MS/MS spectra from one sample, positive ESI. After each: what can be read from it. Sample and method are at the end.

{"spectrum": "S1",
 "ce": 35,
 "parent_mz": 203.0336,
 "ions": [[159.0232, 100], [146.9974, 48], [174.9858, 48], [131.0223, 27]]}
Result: Best ion formula, uncertain: C11H7O4+. A better scan would help confirm this. Some main peaks are unassigned, so the spectrum may be mixed. Retention 74.9 min.

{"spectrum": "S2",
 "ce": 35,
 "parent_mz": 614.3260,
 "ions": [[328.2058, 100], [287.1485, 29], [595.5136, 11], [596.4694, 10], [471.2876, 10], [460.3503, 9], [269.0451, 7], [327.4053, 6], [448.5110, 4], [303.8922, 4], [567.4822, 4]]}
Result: Ranked ion formulas (unconfirmed): C33H48N3O6S+ (score 0.08, explains 60%). The spectrum may be mixed. Retention 75.3 min.

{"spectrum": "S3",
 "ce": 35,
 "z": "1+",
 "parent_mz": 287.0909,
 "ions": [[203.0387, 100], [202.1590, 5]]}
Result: Best ion formula, uncertain: C16H15O5+. A better scan would help confirm this. Some main peaks are unassigned, so the spectrum may be mixed. Retention 75.9 min.

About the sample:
Listed for the study as a whole: Petroselinum crispum, blank sample
Instrument: LTQ-FT (Thermo Fisher Scientific)
Sample metadata: treatment: cultivation shelf grown; tissue: shoot; cultivar: Paramount; organism: Petroselinum crispum
Dataset: LC-MS analysis of parsley
